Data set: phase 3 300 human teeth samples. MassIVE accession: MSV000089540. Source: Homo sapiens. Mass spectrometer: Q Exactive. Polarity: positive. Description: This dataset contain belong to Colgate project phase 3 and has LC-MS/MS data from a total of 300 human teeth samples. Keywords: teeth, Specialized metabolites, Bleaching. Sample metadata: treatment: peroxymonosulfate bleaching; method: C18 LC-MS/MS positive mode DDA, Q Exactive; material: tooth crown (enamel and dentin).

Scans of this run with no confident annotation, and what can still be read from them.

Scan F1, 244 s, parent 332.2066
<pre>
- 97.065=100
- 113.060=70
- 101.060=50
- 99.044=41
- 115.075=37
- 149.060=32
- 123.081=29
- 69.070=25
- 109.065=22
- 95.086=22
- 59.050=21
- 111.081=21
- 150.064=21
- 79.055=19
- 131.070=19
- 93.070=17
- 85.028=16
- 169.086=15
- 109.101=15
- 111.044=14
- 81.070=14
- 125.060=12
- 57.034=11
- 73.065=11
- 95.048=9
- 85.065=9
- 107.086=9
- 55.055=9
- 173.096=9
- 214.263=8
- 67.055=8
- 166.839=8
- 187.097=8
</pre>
Likely formula C16H26O6 ([M+NH4]+, ion C16H30NO6+). Confidence 0.88.
Peaks: 55.055 = C4H7+; 57.034 = C3H5O+; 59.050 = C3H7O+; 67.055 = C5H7+; 69.070 = C5H9+; 73.065 = C4H9O+; 79.055 = C6H7+; 81.070 = C6H9+; 85.028 = C4H5O2+; 85.065 = C5H9O+; 93.070 = C7H9+; 95.048 = C6H7O+; 95.086 = C7H11+; 97.065 = C6H9O+; 99.044 = C5H7O2+; 101.060 = C5H9O2+; 107.086 = C8H11+; 109.065 = C7H9O+; 109.101 = C8H13+; 111.044 = C6H7O2+; 111.081 = C7H11O+; 113.060 = C6H9O2+; 115.075 = C6H11O2+; 125.060 = C7H9O2+; 131.070 = C6H11O3+; 149.060 = C9H9O2+; 169.086 = C9H13O3+; 173.096 = C12H13O+; 187.097 = C9H15O4+

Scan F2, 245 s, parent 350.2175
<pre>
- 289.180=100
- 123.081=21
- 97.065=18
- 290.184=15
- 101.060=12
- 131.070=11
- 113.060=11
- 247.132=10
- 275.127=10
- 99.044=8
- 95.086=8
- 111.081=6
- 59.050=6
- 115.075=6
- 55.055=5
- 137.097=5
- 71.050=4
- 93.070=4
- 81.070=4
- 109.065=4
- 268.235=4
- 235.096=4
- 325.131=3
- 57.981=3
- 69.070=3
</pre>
Tentative composition C16H32NO7+. This scan alone may not settle the call. Some main peaks are unassigned, so the spectrum may be mixed.

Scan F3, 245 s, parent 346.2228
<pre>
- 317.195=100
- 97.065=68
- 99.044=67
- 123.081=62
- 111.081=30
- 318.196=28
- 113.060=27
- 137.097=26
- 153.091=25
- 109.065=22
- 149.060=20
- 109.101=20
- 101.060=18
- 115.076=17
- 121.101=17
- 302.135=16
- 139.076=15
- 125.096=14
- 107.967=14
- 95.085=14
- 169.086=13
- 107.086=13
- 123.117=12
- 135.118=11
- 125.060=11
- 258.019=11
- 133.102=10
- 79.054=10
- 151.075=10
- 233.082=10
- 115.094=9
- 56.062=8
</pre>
Likely formula C17H28O6 ([M+NH4]+, ion C17H32NO6+). Confidence 0.82.
Peaks: 79.054 = C6H7+; 95.085 = C7H11+; 97.065 = C6H9O+; 99.044 = C5H7O2+; 101.060 = C5H9O2+; 107.086 = C8H11+; 109.065 = C7H9O+; 109.101 = C8H13+; 111.081 = C7H11O+; 113.060 = C6H9O2+; 115.076 = C6H11O2+; 121.101 = C9H13+; 123.117 = C9H15+; 125.060 = C7H9O2+; 125.096 = C8H13O+; 133.102 = C10H13+; 137.097 = C9H13O+; 139.076 = C8H11O2+; 149.060 = C9H9O2+; 151.075 = C9H11O2+; 153.091 = C9H13O2+; 169.086 = C9H13O3+

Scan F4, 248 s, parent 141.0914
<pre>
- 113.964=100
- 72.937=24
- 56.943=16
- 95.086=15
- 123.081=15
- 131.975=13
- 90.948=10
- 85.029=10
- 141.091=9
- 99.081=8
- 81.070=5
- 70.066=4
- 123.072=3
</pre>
Likely formula C8H12O2 ([M+H]+, ion C8H13O2+). Some main peaks are unassigned, so the spectrum may be mixed.

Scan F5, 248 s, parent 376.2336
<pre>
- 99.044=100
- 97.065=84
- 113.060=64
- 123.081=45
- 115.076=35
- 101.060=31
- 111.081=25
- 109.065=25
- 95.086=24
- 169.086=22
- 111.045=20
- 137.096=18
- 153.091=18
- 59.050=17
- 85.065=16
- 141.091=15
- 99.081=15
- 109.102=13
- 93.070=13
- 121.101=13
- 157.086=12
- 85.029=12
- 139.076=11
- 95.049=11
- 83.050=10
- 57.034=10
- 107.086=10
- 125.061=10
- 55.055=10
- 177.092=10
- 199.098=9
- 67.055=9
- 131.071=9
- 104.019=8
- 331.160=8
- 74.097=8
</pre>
Tentative composition C18H34NO7+. Confidence 0.80.
Peaks: 55.055 = C4H7+; 57.034 = C3H5O+; 59.050 = C3H7O+; 67.055 = C5H7+; 83.050 = C5H7O+; 85.029 = C4H5O2+; 85.065 = C5H9O+; 93.070 = C7H9+; 95.049 = C6H7O+; 95.086 = C7H11+; 97.065 = C6H9O+; 99.044 = C5H7O2+; 99.081 = C6H11O+; 101.060 = C5H9O2+; 107.086 = C8H11+; 109.065 = C7H9O+; 109.102 = C8H13+; 111.045 = C6H7O2+; 111.081 = C7H11O+; 113.060 = C6H9O2+; 115.076 = C6H11O2+; 121.101 = C9H13+; 125.061 = C7H9O2+; 131.071 = C6H11O3+; 137.096 = C9H13O+; 139.076 = C8H11O2+; 141.091 = C8H13O2+; 153.091 = C9H13O2+; 157.086 = C8H13O3+; 169.086 = C9H13O3+; 177.092 = C11H13O2+; 199.098 = C10H15O4+

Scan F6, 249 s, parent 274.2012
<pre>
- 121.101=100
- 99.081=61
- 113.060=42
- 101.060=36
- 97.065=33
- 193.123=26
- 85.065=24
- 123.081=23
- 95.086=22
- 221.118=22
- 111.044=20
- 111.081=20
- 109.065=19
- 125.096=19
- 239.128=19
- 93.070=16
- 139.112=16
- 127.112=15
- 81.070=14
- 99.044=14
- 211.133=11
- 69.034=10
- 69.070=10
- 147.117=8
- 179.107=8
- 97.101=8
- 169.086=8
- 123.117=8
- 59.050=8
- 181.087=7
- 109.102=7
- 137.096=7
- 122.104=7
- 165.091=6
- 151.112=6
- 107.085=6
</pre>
Likely formula C14H24O4 ([M+NH4]+, ion C14H28NO4+). Confidence 0.83.
Peaks: 59.050 = C3H7O+; 69.034 = C4H5O+; 69.070 = C5H9+; 81.070 = C6H9+; 85.065 = C5H9O+; 93.070 = C7H9+; 95.086 = C7H11+; 97.065 = C6H9O+; 97.101 = C7H13+; 99.044 = C5H7O2+; 99.081 = C6H11O+; 101.060 = C5H9O2+; 107.085 = C8H11+; 109.065 = C7H9O+; 109.102 = C8H13+; 111.044 = C6H7O2+; 111.081 = C7H11O+; 113.060 = C6H9O2+; 121.101 = C9H13+; 123.117 = C9H15+; 125.096 = C8H13O+; 127.112 = C8H15O+; 137.096 = C9H13O+; 139.112 = C9H15O+; 147.117 = C11H15+; 179.107 = C11H15O2+ loss of C3H13NO2; 193.123 = C12H17O2+ loss of C2H11NO2; 211.133 = C12H19O3+ loss of C2H9NO

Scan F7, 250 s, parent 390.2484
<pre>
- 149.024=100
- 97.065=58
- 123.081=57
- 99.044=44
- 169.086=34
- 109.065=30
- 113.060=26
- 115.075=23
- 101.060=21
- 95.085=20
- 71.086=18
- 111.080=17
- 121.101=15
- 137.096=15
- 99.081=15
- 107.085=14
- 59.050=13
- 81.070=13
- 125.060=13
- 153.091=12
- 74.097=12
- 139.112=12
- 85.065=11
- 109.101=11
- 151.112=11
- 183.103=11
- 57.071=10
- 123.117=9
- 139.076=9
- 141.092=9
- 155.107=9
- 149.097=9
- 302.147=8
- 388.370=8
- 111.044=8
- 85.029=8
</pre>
Tentative composition C19H36NO7+. Confidence 0.81.
Peaks: 57.071 = C4H9+; 59.050 = C3H7O+; 71.086 = C5H11+; 81.070 = C6H9+; 85.029 = C4H5O2+; 85.065 = C5H9O+; 95.085 = C7H11+; 97.065 = C6H9O+; 99.044 = C5H7O2+; 99.081 = C6H11O+; 101.060 = C5H9O2+; 107.085 = C8H11+; 109.065 = C7H9O+; 109.101 = C8H13+; 111.044 = C6H7O2+; 111.080 = C7H11O+; 113.060 = C6H9O2+; 115.075 = C6H11O2+; 121.101 = C9H13+; 123.117 = C9H15+; 125.060 = C7H9O2+; 137.096 = C9H13O+; 139.076 = C8H11O2+; 139.112 = C9H15O+; 141.092 = C8H13O2+; 149.024 = C8H5O3+; 149.097 = C10H13O+; 151.112 = C10H15O+; 153.091 = C9H13O2+; 155.107 = C9H15O2+; 169.086 = C9H13O3+; 183.103 = C10H15O3+

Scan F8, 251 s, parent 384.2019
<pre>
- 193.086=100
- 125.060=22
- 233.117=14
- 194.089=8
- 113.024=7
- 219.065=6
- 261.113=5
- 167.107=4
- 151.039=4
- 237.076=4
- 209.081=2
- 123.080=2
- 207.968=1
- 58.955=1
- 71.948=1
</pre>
Likely formula C19H26O7 ([M+NH4]+, ion C19H30NO7+). Confidence 0.72.
Peaks: 113.024 = C5H5O3+; 125.060 = C7H9O2+; 151.039 = C8H7O3+; 167.107 = C10H15O2+; 193.086 = C11H13O3+; 233.117 = C14H17O3+

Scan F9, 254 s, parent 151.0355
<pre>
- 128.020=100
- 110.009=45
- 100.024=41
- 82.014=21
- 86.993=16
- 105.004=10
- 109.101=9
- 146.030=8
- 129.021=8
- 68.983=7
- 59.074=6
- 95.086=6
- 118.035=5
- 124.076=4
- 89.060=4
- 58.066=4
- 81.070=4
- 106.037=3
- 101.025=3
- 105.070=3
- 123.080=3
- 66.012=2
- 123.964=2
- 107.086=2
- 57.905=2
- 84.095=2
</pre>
Likely magnesium adduct ion: MgC5H7N2O2+. Confidence 0.79.

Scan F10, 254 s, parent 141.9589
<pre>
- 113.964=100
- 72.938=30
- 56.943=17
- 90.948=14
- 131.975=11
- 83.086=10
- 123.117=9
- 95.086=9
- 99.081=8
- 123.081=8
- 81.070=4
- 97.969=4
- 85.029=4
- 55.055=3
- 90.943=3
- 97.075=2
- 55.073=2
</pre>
Likely iron adduct ion: FeC3H4NO2+. Confidence 0.97.

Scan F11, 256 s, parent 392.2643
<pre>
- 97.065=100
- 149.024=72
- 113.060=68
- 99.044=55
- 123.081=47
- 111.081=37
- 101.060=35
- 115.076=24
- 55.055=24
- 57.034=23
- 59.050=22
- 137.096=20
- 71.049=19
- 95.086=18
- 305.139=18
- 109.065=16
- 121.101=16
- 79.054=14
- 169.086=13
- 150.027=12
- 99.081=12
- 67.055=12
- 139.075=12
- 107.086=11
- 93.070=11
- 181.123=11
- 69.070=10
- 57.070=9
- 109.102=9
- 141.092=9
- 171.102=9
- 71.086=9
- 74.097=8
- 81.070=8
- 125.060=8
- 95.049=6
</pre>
Likely formula C19H34O7 ([M+NH4]+, ion C19H38NO7+). Confidence 0.89.
Peaks: 55.055 = C4H7+; 57.034 = C3H5O+; 57.070 = C4H9+; 59.050 = C3H7O+; 67.055 = C5H7+; 69.070 = C5H9+; 71.049 = C4H7O+; 71.086 = C5H11+; 79.054 = C6H7+; 81.070 = C6H9+; 93.070 = C7H9+; 95.049 = C6H7O+; 95.086 = C7H11+; 97.065 = C6H9O+; 99.044 = C5H7O2+; 99.081 = C6H11O+; 101.060 = C5H9O2+; 107.086 = C8H11+; 109.065 = C7H9O+; 109.102 = C8H13+; 111.081 = C7H11O+; 113.060 = C6H9O2+; 115.076 = C6H11O2+; 121.101 = C9H13+; 125.060 = C7H9O2+; 137.096 = C9H13O+; 139.075 = C8H11O2+; 141.092 = C8H13O2+; 149.024 = C8H5O3+; 169.086 = C9H13O3+; 171.102 = C9H15O3+; 181.123 = C11H17O2+

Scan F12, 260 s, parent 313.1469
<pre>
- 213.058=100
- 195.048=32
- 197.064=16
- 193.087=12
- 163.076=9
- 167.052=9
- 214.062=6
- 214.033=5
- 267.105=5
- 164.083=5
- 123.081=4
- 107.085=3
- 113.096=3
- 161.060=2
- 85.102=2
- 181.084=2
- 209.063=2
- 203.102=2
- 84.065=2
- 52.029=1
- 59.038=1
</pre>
Candidate ion formulas, none certain: C16H25O4S+ (score 0.72, explains 75%). Top candidate: [M+H]+ of C16H24O4S. Assuming C16H25O4S+: peaks explained: 267.105 C14H19O3S+, 213.058 C10H13O3S+, 197.064 C10H13O2S+, 195.048 C10H11O2S+, 193.087 C11H13O3+, 167.052 C9H11OS+, 163.076 C10H11O2+. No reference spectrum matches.

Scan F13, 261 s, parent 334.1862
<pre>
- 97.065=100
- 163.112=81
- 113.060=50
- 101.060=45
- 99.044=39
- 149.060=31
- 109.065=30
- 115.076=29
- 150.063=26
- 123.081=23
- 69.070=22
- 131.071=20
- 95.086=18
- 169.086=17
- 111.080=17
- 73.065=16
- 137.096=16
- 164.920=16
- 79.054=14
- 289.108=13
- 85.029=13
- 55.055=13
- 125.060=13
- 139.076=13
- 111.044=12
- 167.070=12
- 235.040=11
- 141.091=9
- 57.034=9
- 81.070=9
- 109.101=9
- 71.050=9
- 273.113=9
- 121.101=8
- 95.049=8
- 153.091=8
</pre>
Likely formula C15H24O7 ([M+NH4]+, ion C15H28NO7+). Confidence 0.86.
Peaks: 55.055 = C4H7+; 57.034 = C3H5O+; 69.070 = C5H9+; 71.050 = C4H7O+; 73.065 = C4H9O+; 79.054 = C6H7+; 81.070 = C6H9+; 85.029 = C4H5O2+; 95.049 = C6H7O+; 95.086 = C7H11+; 97.065 = C6H9O+; 99.044 = C5H7O2+; 101.060 = C5H9O2+; 109.065 = C7H9O+; 109.101 = C8H13+; 111.044 = C6H7O2+; 111.080 = C7H11O+; 113.060 = C6H9O2+; 115.076 = C6H11O2+; 121.101 = C9H13+; 125.060 = C7H9O2+; 131.071 = C6H11O3+; 137.096 = C9H13O+; 139.076 = C8H11O2+; 141.091 = C8H13O2+; 149.060 = C9H9O2+; 153.091 = C9H13O2+; 163.112 = C11H15O+; 167.070 = C9H11O3+; 169.086 = C9H13O3+
Possible structures for C15H24O7 [M+NH4]+ (probability): CC1(C)OCC(C2OC(C)(C)OC2C2OC(C)(C)OC2=O)O1, p=0.11; not listed, p=0.89

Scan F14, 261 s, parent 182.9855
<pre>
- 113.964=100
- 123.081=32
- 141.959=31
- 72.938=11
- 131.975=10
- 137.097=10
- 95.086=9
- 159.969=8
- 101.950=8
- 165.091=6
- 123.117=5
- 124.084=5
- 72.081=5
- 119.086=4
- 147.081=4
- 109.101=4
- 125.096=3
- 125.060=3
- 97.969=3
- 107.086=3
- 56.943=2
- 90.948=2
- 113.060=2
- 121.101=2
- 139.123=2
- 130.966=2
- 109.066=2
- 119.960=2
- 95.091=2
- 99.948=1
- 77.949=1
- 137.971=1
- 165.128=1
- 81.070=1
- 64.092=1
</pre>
Likely iron adduct ion: FeC5H7N2O2+. Confidence 0.75.

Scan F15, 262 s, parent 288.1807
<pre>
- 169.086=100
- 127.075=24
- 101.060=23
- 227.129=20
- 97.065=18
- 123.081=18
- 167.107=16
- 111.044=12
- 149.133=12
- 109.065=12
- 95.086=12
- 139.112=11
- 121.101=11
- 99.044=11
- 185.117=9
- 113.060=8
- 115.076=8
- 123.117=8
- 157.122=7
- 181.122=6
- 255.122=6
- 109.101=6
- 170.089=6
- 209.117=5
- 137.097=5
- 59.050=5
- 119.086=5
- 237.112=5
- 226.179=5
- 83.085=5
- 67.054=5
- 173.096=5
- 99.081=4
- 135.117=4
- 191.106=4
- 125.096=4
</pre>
Likely formula C14H22O5 ([M+NH4]+, ion C14H26NO5+). Confidence 0.76.
Peaks: 59.050 = C3H7O+; 67.054 = C5H7+; 83.085 = C6H11+; 95.086 = C7H11+; 97.065 = C6H9O+; 99.044 = C5H7O2+; 99.081 = C6H11O+; 101.060 = C5H9O2+; 109.065 = C7H9O+; 109.101 = C8H13+; 111.044 = C6H7O2+; 113.060 = C6H9O2+; 115.076 = C6H11O2+; 119.086 = C9H11+; 121.101 = C9H13+; 123.117 = C9H15+; 127.075 = C7H11O2+; 135.117 = C10H15+; 137.097 = C9H13O+; 139.112 = C9H15O+; 149.133 = C11H17+; 157.122 = C9H17O2+; 167.107 = C10H15O2+; 169.086 = C9H13O3+; 173.096 = C12H13O+; 181.122 = C11H17O2+; 185.117 = C10H17O3+; 191.106 = C12H15O2+ loss of C2H11NO3; 209.117 = C12H17O3+ loss of C2H9NO2; 227.129 = C12H19O4+ loss of C2H7NO

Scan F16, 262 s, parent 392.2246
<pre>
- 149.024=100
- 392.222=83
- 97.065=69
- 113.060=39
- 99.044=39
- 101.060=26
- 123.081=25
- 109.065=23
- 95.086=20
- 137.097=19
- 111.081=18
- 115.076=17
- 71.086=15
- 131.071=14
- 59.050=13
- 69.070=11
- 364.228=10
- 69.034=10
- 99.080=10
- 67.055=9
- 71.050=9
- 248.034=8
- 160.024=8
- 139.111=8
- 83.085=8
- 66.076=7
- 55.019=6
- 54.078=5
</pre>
Low-mass fragments fit 137.097 C9H13O+, 131.071 C6H11O3+, 115.076 C6H11O2+, 113.060 C6H9O2+, 111.081 C7H11O+, 109.065 C7H9O+, 101.060 C5H9O2+, 99.044 C5H7O2+, 97.065 C6H9O+, 95.086 C7H11+, 83.085 C6H11+, 71.086 C5H11+, 71.050 C4H7O+, 69.070 C5H9+, 69.034 C4H5O+, 67.055 C5H7+, 59.050 C3H7O+. Candidate ion formulas, none certain: C22H34NO3S+ (score 0.19, explains 97%). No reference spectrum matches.
